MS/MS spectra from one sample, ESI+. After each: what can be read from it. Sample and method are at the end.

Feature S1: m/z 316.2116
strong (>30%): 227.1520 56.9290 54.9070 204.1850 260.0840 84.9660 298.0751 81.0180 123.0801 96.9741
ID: Tentative composition C16H30NO5+. Some main peaks are unassigned, so the spectrum may be mixed. Observed at 0.2 min.

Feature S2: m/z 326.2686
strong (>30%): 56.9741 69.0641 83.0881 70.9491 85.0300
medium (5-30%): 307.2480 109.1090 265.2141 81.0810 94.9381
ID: Tentative composition C19H36NO3+. Observed at 0.2 min.

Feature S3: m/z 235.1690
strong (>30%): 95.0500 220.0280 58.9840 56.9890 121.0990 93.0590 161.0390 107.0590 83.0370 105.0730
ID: Tentative composition C15H23O2+. Some main peaks are unassigned, so the spectrum may be mixed. Observed at 0.2 min.

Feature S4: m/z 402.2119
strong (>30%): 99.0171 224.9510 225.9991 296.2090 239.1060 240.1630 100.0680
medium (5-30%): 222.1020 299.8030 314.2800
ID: Reads as siloxane background ion. A better scan would help confirm this. Observed at 0.2 min.

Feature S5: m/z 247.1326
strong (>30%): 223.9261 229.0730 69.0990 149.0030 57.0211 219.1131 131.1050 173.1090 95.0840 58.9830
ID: Not annotated. Observed at 0.2 min.

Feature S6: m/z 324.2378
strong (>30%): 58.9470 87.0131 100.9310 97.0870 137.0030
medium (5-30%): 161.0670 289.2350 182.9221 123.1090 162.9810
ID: No confident match or formula. Observed at 0.2 min.

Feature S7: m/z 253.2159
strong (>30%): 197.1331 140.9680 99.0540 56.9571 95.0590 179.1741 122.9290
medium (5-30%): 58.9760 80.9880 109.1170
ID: Tentative composition C16H29O2+. A better scan would help confirm this. Some main peaks are unassigned, so the spectrum may be mixed. Observed at 0.2 min.

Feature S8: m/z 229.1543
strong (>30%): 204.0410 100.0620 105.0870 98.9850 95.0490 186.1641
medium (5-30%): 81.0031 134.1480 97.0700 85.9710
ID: Tentative composition C11H21N2O3+. A better scan would help confirm this. Some main peaks are unassigned, so the spectrum may be mixed. Observed at 0.2 min.

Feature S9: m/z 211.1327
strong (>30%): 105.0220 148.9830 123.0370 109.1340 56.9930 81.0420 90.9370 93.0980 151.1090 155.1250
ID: Tentative composition C12H19O3+. Some main peaks are unassigned, so the spectrum may be mixed. Observed at 0.2 min.

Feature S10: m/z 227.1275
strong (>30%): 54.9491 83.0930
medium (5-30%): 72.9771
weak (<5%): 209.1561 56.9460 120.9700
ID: Composition C12H19O4+; not identified further. A better scan would help confirm this. Some main peaks are unassigned, so the spectrum may be mixed. Observed at 0.2 min.

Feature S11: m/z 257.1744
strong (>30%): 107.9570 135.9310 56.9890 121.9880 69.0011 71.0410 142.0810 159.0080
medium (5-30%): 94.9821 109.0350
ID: No annotation. Observed at 0.2 min.

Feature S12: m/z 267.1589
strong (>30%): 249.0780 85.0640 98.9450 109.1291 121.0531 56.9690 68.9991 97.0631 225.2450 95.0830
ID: Tentative composition C15H23O4+. Some main peaks are unassigned, so the spectrum may be mixed. Observed at 0.3 min.

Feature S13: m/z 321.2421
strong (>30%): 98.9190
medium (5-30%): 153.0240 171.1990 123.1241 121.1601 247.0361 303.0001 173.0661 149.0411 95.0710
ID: Tentative composition C20H33O3+. A better scan would help confirm this. Some main peaks are unassigned, so the spectrum may be mixed. Observed at 0.2 min.

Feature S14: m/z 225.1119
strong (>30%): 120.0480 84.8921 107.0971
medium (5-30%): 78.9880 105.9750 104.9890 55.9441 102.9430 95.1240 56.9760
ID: Composition C12H17O4+; not identified further. A better scan would help confirm this. Some main peaks are unassigned, so the spectrum may be mixed. Observed at 0.2 min.

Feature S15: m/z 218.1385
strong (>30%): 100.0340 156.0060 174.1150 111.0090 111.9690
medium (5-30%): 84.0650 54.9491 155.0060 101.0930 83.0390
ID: Tentative composition C10H20NO4+. Some main peaks are unassigned, so the spectrum may be mixed. Observed at 0.2 min.

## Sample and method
Sample origin: Homo sapiens
MS platform: Orbitrap Eclipse
Study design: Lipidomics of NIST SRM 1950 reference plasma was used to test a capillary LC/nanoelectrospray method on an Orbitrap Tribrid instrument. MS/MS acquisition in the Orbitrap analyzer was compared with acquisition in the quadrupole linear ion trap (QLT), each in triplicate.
Run details: material: plasma (NIST SRM 1950 reference material); method: MS/MS in quadrupole linear ion trap
Dataset: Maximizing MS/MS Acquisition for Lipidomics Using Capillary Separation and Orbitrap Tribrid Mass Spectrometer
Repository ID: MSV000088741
